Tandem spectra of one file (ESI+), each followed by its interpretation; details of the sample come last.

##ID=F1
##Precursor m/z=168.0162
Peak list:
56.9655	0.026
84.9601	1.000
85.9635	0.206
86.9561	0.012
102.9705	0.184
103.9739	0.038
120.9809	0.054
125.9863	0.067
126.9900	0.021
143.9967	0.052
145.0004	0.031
Reads as inorganic or metal-containing ion. Elutes at 4.2 min.

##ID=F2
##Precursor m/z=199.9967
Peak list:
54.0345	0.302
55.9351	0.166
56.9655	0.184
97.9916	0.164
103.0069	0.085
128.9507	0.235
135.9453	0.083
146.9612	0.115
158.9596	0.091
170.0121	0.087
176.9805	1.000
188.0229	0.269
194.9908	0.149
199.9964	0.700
Reads as inorganic or metal-containing ion. A better scan would help confirm this. Elutes at 4.2 min.

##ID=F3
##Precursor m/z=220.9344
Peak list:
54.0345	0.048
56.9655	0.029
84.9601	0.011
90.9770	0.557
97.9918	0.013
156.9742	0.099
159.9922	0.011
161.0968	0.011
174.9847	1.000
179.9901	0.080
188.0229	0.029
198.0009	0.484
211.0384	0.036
Reads as inorganic or metal-containing ion. Elutes at 4.2 min.

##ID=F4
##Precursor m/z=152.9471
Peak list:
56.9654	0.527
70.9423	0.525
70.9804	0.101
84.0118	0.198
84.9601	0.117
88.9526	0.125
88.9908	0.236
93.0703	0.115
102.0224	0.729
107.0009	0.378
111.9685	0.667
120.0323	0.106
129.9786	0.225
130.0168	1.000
Unassigned. Elutes at 4.3 min.

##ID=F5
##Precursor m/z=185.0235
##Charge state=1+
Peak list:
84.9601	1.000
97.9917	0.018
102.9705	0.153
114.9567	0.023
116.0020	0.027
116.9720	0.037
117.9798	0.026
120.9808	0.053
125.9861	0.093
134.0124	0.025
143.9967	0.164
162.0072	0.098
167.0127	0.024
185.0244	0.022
Reads as calcium adduct ion (CaC5H9N2O3+). Elutes at 4.3 min.

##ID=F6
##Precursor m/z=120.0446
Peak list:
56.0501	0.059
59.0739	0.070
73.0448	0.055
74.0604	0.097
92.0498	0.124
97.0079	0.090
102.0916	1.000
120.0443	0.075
Best ion formula, uncertain: C7H6NO+. This spectrum alone may not be enough to confirm it. Elutes at 4.3 min.

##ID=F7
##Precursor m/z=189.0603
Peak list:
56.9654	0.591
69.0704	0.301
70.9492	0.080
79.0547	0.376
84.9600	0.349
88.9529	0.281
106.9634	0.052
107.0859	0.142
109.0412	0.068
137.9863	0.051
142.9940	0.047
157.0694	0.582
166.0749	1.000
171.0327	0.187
Low-mass fragments fit 107.0859 C8H11+, 79.0547 C6H7+, 69.0704 C5H9+. Elutes at 4.3 min.

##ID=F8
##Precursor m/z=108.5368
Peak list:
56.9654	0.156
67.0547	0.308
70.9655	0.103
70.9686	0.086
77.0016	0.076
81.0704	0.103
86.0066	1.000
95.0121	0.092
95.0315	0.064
Not annotated. Elutes at 4.3 min.

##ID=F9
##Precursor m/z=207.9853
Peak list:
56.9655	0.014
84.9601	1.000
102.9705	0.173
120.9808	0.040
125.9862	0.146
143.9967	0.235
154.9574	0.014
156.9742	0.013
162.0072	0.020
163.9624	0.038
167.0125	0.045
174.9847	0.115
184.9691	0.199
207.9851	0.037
Reads as inorganic or metal-containing ion. Elutes at 4.3 min.

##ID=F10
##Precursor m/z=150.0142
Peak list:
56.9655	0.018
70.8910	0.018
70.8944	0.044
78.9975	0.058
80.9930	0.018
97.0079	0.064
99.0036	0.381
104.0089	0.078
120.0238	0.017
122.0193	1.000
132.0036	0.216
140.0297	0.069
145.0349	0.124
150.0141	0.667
Precursor loses H2O to 132.0036, CO to 122.0193. Elutes at 4.4 min.

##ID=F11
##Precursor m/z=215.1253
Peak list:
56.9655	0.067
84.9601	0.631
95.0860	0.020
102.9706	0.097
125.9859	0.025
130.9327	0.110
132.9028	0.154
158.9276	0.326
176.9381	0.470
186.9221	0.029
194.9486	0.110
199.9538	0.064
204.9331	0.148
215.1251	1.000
Reads as inorganic or metal-containing ion. Elutes at 4.4 min.

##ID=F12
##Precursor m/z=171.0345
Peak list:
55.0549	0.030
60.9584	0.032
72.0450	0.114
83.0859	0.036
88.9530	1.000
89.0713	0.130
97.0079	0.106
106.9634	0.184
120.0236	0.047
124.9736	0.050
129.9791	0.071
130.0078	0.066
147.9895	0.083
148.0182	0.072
Not annotated. Elutes at 4.4 min.

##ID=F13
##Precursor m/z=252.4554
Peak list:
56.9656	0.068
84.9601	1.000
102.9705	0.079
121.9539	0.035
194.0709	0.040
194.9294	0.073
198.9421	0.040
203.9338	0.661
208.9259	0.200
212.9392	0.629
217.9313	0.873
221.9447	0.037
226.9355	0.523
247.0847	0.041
Reads as inorganic or metal-containing ion. Elutes at 4.4 min.

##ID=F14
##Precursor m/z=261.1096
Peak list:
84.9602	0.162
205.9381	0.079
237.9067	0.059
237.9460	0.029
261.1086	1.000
Reads as inorganic or metal-containing ion. Elutes at 4.4 min.

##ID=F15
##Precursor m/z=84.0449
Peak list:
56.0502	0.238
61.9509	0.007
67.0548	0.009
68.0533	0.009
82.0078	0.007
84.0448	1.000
Likely formula C4H5NO ([M+H]+, ion C4H6NO+). A better scan would help confirm this. Elutes at 4.4 min.
Fragment ions: 56.0502 C3H6N+ (loss of CO); 84.0448 precursor

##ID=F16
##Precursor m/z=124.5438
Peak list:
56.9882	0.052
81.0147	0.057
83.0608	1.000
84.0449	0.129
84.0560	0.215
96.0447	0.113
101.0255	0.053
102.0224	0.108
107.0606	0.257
Unknown. Elutes at 4.4 min.

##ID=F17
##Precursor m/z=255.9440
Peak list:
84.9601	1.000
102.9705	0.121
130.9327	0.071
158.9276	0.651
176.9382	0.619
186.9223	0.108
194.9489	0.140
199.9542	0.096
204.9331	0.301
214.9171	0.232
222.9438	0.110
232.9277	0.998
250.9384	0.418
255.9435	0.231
Reads as inorganic or metal-containing ion. Elutes at 4.4 min.

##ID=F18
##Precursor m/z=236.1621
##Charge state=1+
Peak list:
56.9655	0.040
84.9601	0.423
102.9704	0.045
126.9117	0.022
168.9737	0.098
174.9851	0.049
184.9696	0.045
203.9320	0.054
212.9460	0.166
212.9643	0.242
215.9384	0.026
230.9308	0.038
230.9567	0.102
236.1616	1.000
Reads as inorganic or metal-containing ion. Elutes at 4.4 min.

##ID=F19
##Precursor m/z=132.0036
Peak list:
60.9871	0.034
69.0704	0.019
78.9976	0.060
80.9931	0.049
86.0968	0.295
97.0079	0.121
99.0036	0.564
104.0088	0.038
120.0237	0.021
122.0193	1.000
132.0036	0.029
Reads as magnesium adduct ion (MgC4H5O2Na+). Elutes at 4.5 min.

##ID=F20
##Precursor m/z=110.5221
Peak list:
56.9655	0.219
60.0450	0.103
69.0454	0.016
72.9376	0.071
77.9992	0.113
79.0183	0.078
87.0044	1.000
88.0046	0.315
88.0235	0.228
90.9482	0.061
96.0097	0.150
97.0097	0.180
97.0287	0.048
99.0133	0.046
No annotation. Elutes at 4.5 min.

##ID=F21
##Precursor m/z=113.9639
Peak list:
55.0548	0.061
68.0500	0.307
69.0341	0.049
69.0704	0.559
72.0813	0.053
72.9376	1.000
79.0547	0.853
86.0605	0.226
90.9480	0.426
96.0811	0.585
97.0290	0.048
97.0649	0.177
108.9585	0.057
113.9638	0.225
Reads as iron adduct ion (FeC2H4NO+). Elutes at 4.5 min.

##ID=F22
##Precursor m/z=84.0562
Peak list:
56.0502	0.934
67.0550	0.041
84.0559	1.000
Best ion formula, uncertain: C3H6N3+. A better scan would help confirm this. Elutes at 4.5 min.

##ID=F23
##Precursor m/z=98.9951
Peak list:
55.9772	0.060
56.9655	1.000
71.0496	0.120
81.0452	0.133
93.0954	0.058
Reads as inorganic or metal-containing ion. A better scan would help confirm this. Elutes at 4.5 min.

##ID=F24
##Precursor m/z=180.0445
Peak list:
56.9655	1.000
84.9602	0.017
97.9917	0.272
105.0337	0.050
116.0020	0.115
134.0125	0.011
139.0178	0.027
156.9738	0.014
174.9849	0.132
Reads as calcium adduct ion (CaC6H10N3O+). Elutes at 4.5 min.

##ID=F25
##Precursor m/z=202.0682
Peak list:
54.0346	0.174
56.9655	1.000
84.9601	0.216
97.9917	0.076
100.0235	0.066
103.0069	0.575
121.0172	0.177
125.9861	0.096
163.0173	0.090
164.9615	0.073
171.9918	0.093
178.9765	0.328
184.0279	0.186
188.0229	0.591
Reads as calcium adduct ion (CaC6H16N3S+). Elutes at 4.6 min.

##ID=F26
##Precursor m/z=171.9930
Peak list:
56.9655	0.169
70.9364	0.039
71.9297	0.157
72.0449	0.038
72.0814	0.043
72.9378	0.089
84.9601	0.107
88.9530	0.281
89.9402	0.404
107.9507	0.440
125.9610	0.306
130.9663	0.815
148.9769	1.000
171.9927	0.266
Reads as inorganic or metal-containing ion. Elutes at 4.6 min.

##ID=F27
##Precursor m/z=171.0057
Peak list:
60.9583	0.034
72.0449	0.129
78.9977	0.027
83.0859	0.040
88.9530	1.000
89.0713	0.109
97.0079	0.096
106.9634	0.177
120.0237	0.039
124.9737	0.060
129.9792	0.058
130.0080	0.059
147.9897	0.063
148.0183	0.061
Unassigned. Elutes at 4.6 min.

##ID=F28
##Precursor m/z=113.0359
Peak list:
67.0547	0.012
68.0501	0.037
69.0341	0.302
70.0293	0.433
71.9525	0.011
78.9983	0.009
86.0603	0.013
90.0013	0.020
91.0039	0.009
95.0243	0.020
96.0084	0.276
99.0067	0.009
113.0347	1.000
Tentatively Uracil, O=c1cc[nH]c(=O)[nH]1 (C4H4N2O2, [M+H]+). Elutes at 4.6 min.
Fragment ions: 70.0293 C3H4NO+ (loss of HNCO); 95.0243 C4H3N2O+ (loss of H2O); 96.0084 C4H2NO2+ (loss of NH3); 113.0347 precursor
Possible structures for C4H4N2O2 [M+H]+ (probability): Uracil, O=c1cc[nH]c(=O)[nH]1: 0.52; other: 0.48

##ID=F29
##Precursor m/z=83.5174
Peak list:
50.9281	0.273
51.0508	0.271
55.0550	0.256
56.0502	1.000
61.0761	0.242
Unknown. Elutes at 4.6 min.

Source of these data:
MS platform: Q Exactive Plus
Run details: setting: city: McLoud; method: C18 reverse phase, positive mode, Q Exactive Plus; material: backyard soil; extract: methanol/dichloromethane/ethyl acetate/acetonitrile 1:1:1:1; state: OK
Data set: Universtiy of Oklahoma USA soils 2019
